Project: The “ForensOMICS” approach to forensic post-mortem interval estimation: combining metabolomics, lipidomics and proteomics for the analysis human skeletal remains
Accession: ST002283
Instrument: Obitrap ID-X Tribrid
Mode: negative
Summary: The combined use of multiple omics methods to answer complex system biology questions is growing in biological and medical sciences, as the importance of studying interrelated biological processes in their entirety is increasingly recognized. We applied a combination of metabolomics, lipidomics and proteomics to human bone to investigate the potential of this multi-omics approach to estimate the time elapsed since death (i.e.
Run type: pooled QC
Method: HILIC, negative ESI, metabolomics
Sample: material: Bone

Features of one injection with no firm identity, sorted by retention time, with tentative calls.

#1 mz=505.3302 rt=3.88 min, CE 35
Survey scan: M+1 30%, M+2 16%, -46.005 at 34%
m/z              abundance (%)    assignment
122.1203         6
418.2804         4
457.3027         4
459.3251         100              C32H43O2-
488.2327         4
Call: Tentative composition C33H45O4-. This scan alone may not settle the call.

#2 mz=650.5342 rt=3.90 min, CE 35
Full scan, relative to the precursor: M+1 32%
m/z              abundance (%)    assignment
95.9058          2
171.1014         7                C9H15O3-
174.9552         3
185.1172         4                C10H17O3-
280.2642         3                C18H34NO-
291.1948         6                C18H27O3-
309.2056         3                C18H29O4-
321.3329         2
326.2312         2                C18H32NO4-
386.2908         2                C21H40NO5-
388.1101         3
429.2859         2
457.7115         2
590.4772         25               C36H64NO5-
607.4194         2
650.5346         100              precursor
Call: Tentative composition C39H72NO6-.

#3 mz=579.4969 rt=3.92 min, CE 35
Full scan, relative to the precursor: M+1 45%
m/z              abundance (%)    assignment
93.9395          6
95.0221          5
157.9971         6
167.8211         6
223.7902         6
279.2328         12               C18H31O2-
281.2477         12               C18H33O2-
297.2420         70               C18H33O3-
299.2575         22               C18H35O3-
487.5323         5
543.1724         5
563.6325         6
579.4968         100              precursor
Call: C36H67O5-; most likely C36H68O5 as [M-H]-. No structure assigned. Class: Fatty Acyls.
Chance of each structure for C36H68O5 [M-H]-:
12-[(Z,12R)-12-hydroxyoctadec-9-enoyl]oxyoctadecanoic acid, CCCCCCC(O)CC=CCCCCCCCC(=O)OC(CCCCCC)CCCCCCCCCCC(=O)O, p=0.06
10-[(E)-17-carboxyheptadec-6-en-9-yl]oxyoctadecanoic acid, CCCCCC=CCC(CCCCCCCCC(=O)O)OC(CCCCCCCC)CCCCCCCCC(=O)O, p=0.04
something else, p=0.90

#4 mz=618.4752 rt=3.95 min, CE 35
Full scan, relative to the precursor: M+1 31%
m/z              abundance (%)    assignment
104.9049         1
118.1225         1
211.0641         1
221.1932         1
312.8487         1
333.2085         1
350.2353         30               C17H36NO4S-
387.7140         1
392.2459         7                C19H38NO5S-
410.9190         1
435.5242         1
445.3052         1
482.2976         4
499.3903         1
522.0363         1
572.3440         5
618.4747         100              precursor
Call: C34H68NO6S-; most likely C34H69NO6S as [M-H]-. No structure assigned. Class: Fatty Acyls. This scan alone may not settle the call.
Chance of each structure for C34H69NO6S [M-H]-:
Sulfobacin A, CC(C)CCCCCCCCCCCC(O)CC(=O)NC(CS(=O)(=O)O)C(O)CCCCCCCCCCCC(C)C, p=0.35
something else, p=0.65

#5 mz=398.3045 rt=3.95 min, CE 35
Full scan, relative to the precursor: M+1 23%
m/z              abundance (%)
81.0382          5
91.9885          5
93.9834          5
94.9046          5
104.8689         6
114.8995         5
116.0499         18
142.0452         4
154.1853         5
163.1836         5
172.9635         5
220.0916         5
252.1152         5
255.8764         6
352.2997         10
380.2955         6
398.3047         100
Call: Neutral losses: H2O to 380.2955, CH2O2 to 352.2997. No formula scored well. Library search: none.

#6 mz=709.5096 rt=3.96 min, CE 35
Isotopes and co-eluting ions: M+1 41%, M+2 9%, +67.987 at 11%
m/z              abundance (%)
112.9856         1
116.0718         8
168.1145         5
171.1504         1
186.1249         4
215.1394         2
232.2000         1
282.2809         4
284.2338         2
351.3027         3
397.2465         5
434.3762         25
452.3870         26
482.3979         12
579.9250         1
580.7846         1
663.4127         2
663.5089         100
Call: Tentative formulas, best first: C38H69N4O8- 0.11. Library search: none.

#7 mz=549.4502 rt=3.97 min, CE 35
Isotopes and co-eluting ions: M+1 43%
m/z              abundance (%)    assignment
118.0159         20
237.7371         21
253.2160         81               C16H29O2-
267.1952         31               C16H27O3-
269.2115         36               C16H29O3-
279.2315         43               C18H31O2-
281.2471         52               C18H33O2-
293.2100         26               C18H29O3-
295.2266         39               C18H31O3-
396.6759         22
505.7740         29
508.1907         23
518.8862         27
549.4501         100              precursor
Call: Tentative composition C34H61O5-.

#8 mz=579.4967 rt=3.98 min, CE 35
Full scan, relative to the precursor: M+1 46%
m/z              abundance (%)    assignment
77.8791          2
83.9885          2
84.9132          2
110.0707         2
112.9847         3
170.8765         3
175.1137         3                C12H15O-
185.1173         6                C10H17O3-
263.8218         3
279.2312         9                C18H31O2-
281.2470         15               C18H33O2-
297.2419         70               C18H33O3-
299.2575         34               C18H35O3-
547.2254         2
579.4967         100              precursor
Call: Tentative composition C36H67O5-. Class: Fatty Acyls.

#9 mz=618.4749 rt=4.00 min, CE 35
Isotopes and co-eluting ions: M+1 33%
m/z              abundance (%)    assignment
85.0439          2
90.0554          2                C3H8NO2-
104.1006         2
110.8473         2
190.0577         2
278.9119         2
333.2131         2
350.2353         23               C17H36NO4S-
392.2469         5                C19H38NO5S-
395.3896         2                C26H51O2-
480.2955         3
482.2974         3
506.3407         2
572.3466         9
618.4745         100              precursor
Call: Tentative composition C34H68NO6S-. Class: Fatty Acyls. This scan alone may not settle the call.

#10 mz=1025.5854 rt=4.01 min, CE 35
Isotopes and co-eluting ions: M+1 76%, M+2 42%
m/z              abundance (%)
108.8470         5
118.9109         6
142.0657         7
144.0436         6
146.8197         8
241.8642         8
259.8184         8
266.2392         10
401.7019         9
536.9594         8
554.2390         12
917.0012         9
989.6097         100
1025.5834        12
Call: Neutral losses: HCl to 989.6097. No formula scored well. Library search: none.

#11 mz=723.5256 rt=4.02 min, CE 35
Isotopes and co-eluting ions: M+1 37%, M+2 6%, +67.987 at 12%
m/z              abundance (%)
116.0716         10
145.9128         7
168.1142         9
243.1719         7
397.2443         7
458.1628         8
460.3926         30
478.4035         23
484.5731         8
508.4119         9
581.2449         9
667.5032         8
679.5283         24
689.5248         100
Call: Tentative formulas, best first: C39H71N4O8- 0.10. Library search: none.

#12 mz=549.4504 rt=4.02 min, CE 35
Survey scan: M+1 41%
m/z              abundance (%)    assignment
73.0731          33
82.9852          35
104.0663         30
145.0198         30
156.1583         30
253.2161         100              C16H29O2-
265.1428         34               C15H21O4-
267.1958         53               C16H27O3-
269.2099         50               C16H29O3-
281.2475         88               C18H33O2-
295.2270         52               C18H31O3-
549.4499         95               precursor
Call: Tentative composition C34H61O5-.

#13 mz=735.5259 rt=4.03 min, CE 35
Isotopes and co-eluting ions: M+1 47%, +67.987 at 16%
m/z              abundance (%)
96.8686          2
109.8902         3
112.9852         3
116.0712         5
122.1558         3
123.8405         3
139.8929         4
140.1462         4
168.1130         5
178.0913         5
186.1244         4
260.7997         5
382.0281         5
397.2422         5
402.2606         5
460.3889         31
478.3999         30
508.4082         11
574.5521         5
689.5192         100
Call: Neutral losses: CH2O2 to 689.5192. Tentative formulas, best first: C40H71N4O8- 0.25. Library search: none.

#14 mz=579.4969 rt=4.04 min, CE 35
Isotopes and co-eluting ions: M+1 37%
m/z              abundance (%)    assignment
108.0803         2
142.0945         2
185.1173         7                C10H17O3-
279.2317         9                C18H31O2-
281.2472         19               C18H33O2-
297.2421         74               C18H33O3-
299.2578         28               C18H35O3-
305.0628         2
401.2975         2
497.2006         3
525.7251         2
579.4974         100              precursor
Call: Tentative composition C36H67O5-. Class: Fatty Acyls.

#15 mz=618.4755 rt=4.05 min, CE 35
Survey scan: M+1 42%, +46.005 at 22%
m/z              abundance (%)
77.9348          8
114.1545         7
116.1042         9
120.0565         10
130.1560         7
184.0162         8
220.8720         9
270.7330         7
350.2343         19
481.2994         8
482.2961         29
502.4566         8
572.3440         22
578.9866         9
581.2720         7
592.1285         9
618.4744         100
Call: Tentative composition C34H68NO6S-. This scan alone may not settle the call.
